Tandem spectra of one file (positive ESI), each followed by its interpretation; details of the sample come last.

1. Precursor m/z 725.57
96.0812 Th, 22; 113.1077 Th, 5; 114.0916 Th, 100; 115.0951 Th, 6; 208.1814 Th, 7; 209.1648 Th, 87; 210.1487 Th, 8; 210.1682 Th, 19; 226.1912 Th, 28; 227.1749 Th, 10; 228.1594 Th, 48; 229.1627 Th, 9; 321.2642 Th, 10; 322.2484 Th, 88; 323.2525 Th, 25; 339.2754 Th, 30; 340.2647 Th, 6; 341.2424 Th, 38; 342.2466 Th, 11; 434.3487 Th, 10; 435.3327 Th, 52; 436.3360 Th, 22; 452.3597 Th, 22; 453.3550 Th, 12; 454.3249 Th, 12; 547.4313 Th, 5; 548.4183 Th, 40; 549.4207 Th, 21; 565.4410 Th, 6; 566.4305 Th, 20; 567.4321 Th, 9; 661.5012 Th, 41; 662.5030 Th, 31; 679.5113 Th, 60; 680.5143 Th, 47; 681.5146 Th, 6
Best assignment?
Fragments with one fitting formula: 113.1077 C6H13N2+, 96.0812 C6H10N+. No formula scored well. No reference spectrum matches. Eluted at 137 s.

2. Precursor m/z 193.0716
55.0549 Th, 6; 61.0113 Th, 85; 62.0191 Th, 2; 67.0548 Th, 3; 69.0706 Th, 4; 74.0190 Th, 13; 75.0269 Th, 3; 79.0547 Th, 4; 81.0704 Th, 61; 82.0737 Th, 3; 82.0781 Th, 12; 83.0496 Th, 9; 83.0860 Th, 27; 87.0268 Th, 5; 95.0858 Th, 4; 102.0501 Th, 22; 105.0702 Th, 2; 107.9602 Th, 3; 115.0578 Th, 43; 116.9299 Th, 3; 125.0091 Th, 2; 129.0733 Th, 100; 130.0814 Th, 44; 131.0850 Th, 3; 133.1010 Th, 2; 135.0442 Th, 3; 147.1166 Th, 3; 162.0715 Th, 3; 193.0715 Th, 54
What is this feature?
Fragments with one fitting formula: 83.0496 C5H7O+, 55.0549 C4H7+. No formula scored well. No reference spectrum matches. Eluted at 139 s.

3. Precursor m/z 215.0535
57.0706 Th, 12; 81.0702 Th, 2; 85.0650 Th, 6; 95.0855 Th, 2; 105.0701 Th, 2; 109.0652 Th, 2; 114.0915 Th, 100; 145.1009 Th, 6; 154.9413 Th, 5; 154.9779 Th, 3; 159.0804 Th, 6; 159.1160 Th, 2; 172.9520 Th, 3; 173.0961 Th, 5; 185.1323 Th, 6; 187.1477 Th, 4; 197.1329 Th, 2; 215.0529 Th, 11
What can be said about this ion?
Fragments with one fitting formula: 57.0706 C4H9+. No formula scored well. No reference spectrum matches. Eluted at 140 s.

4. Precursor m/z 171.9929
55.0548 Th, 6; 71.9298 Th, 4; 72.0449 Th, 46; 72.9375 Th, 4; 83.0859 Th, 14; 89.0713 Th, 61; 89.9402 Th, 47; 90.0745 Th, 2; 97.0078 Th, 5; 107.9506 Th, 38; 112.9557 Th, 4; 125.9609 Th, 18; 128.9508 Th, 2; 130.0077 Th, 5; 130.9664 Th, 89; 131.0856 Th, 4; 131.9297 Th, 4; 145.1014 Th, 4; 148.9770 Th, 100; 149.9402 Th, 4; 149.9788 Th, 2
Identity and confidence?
Likely inorganic or metal-containing ion. Estimated probability 0.80. Eluted at 141 s.

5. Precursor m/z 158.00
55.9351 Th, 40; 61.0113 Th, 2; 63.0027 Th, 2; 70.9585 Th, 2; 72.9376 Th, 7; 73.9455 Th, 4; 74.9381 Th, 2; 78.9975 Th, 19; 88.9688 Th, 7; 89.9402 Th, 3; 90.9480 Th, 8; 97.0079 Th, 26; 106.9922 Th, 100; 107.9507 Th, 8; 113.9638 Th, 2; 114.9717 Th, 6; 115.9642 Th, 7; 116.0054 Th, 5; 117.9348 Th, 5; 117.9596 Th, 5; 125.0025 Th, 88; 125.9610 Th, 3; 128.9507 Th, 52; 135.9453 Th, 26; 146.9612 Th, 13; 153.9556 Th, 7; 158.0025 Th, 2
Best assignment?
Likely inorganic or metal-containing ion. Estimated probability 0.80. Eluted at 141 s.

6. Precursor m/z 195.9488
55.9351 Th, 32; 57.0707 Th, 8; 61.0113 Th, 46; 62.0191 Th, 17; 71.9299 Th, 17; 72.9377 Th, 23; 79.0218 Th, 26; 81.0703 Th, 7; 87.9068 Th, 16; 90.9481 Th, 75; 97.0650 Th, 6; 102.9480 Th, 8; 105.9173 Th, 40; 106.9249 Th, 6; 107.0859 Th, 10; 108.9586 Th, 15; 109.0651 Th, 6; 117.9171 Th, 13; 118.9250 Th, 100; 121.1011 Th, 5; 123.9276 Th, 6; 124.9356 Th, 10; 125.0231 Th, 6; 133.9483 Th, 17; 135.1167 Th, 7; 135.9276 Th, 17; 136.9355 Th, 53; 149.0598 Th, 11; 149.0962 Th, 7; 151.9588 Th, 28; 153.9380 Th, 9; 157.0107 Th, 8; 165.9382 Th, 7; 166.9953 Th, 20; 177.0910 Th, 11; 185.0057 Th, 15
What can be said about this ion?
Likely inorganic or metal-containing ion. Estimated probability 0.80. Eluted at 142 s.

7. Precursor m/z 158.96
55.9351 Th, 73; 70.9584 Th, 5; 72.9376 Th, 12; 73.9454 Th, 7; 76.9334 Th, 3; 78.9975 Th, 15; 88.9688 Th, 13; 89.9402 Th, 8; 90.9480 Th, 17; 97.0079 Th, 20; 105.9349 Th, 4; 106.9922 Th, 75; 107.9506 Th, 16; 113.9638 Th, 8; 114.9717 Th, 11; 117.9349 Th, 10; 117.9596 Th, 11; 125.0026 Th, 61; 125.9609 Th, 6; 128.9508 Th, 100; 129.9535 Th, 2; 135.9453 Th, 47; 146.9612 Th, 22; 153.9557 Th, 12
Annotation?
Likely inorganic or metal-containing ion. Estimated probability 0.80. Eluted at 143 s.

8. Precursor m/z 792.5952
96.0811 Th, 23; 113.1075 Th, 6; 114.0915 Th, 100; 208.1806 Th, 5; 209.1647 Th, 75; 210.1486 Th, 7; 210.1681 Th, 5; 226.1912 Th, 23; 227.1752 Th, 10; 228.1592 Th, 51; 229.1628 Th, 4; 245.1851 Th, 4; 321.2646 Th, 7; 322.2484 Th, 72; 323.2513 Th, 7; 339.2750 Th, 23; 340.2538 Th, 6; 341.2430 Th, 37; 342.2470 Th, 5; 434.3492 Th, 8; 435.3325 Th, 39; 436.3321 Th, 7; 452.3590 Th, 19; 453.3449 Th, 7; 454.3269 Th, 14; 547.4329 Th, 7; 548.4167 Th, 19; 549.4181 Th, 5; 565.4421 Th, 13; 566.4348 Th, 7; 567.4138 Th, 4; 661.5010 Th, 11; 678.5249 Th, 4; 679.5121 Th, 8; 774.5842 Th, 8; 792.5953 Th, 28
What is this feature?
Fragments with one fitting formula: 113.1075 C6H13N2+, 96.0811 C6H10N+. No formula scored well. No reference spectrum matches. Eluted at 143 s.

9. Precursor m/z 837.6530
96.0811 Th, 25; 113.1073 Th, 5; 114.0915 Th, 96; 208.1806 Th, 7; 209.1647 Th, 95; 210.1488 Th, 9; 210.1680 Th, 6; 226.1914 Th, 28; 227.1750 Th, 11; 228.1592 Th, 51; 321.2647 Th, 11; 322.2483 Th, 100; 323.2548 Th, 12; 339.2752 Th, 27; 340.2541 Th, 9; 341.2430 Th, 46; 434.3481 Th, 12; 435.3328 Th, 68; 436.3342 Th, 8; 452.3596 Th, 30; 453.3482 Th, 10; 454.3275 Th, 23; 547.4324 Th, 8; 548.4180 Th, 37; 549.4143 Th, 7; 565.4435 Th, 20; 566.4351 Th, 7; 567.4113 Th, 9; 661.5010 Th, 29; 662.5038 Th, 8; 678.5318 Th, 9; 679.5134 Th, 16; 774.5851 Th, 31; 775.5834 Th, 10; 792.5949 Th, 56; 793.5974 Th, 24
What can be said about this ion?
Fragments with one fitting formula: 113.1073 C6H13N2+, 96.0811 C6H10N+. No formula scored well. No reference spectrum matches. Eluted at 144 s.

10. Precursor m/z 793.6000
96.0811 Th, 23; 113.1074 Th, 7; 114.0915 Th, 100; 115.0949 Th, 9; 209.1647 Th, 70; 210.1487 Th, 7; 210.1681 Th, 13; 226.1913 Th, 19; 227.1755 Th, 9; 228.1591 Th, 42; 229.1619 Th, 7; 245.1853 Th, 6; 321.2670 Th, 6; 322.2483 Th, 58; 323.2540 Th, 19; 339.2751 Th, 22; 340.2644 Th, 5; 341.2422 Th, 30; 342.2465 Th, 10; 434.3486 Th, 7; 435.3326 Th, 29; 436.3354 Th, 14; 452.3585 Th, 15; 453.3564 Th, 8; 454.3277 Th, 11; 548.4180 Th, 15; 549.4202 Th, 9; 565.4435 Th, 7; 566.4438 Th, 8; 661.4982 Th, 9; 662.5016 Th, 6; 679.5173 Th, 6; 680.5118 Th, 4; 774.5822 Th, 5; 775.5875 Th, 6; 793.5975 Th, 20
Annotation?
Fragments with one fitting formula: 113.1074 C6H13N2+, 96.0811 C6H10N+. No formula scored well. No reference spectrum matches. Eluted at 144 s.

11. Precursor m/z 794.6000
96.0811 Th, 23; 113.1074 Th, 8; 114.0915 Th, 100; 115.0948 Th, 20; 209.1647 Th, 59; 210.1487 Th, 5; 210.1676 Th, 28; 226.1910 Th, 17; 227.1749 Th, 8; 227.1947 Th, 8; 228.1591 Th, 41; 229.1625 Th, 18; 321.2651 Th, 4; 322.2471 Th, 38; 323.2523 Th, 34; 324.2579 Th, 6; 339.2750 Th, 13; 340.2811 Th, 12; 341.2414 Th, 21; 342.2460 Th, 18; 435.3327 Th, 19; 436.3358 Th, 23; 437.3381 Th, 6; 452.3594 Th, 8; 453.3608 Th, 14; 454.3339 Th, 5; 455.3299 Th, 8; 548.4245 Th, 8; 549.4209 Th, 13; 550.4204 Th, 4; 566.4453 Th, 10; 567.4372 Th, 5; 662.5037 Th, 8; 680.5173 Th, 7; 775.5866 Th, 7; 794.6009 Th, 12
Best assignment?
Fragments with one fitting formula: 113.1074 C6H13N2+, 96.0811 C6H10N+. No formula scored well. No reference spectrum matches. Eluted at 145 s.

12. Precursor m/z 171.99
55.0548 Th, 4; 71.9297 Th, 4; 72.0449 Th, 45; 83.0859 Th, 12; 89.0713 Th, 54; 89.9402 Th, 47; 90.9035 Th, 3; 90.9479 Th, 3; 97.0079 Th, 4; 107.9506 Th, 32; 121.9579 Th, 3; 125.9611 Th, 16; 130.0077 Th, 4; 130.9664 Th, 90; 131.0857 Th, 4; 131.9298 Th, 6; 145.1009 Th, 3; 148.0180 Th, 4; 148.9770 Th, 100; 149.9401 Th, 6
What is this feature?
Likely inorganic or metal-containing ion. Estimated probability 0.80. Eluted at 148 s.

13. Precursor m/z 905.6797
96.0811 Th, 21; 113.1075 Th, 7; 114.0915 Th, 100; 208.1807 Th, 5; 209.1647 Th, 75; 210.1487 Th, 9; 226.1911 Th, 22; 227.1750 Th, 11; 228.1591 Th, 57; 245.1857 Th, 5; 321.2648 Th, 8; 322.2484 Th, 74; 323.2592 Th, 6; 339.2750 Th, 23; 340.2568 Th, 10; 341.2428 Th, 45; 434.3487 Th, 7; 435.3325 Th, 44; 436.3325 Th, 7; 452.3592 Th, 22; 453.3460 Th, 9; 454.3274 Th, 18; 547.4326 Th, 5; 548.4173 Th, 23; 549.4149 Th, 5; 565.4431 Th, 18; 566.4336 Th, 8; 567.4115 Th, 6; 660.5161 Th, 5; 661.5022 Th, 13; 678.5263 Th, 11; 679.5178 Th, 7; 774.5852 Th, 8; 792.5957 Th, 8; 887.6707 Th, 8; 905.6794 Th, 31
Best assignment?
Fragments with one fitting formula: 113.1075 C6H13N2+, 96.0811 C6H10N+. No formula scored well. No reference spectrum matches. Eluted at 149 s.

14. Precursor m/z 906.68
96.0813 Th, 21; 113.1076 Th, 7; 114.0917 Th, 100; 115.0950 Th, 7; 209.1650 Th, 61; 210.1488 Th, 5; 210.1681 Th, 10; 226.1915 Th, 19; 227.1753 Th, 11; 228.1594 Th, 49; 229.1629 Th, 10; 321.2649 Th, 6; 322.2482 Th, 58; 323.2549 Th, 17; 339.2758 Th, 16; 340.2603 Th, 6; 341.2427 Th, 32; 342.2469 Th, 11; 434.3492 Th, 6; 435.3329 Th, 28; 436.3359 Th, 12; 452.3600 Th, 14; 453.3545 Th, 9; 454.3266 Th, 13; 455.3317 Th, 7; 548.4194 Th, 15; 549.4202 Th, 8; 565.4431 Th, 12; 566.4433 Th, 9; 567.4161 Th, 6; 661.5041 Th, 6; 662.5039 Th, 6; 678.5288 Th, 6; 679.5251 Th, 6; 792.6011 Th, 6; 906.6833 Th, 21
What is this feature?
Fragments with one fitting formula: 113.1076 C6H13N2+, 96.0813 C6H10N+. No formula scored well. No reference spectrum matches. Eluted at 150 s.

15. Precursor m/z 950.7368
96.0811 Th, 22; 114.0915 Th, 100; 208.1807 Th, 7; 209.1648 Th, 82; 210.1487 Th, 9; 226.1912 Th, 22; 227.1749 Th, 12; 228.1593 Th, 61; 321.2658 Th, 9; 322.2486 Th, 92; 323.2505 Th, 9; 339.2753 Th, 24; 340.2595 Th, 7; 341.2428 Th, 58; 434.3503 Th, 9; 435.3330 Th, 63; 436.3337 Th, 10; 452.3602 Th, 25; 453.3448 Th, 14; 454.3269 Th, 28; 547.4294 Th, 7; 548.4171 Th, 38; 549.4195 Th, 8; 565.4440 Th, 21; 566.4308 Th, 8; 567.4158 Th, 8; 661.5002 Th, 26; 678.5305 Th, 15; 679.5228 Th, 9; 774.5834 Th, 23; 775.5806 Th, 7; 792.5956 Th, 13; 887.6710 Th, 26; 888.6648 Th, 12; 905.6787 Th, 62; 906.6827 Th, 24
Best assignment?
Fragments with one fitting formula: 96.0811 C6H10N+. No formula scored well. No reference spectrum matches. Eluted at 150 s.

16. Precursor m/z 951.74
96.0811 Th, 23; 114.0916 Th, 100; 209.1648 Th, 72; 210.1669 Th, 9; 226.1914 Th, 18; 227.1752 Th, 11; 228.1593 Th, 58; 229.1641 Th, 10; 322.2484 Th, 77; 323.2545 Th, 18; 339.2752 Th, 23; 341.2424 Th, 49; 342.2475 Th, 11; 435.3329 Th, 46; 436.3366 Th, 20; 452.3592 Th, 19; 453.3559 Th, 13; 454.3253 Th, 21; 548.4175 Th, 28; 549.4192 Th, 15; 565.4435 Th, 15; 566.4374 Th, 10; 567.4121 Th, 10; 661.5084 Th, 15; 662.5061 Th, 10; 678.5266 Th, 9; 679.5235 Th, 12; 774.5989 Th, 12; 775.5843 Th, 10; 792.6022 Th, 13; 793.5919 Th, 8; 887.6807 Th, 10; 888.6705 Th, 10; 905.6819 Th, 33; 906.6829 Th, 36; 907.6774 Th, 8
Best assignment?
Fragments with one fitting formula: 96.0811 C6H10N+. No formula scored well. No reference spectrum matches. Eluted at 151 s.

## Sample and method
Organism: Euphorbiaceae
Mass spectrometer: Q-Exactive Plus
Preparation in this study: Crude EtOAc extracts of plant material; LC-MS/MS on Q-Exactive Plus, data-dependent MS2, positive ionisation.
Method: Q-Exactive Plus, ddMS2, positive mode
Material: plant crude extract
Extract: ethyl acetate
Setting: New Caledonia
Dataset: New Caledonian Euphorbiaceae part2
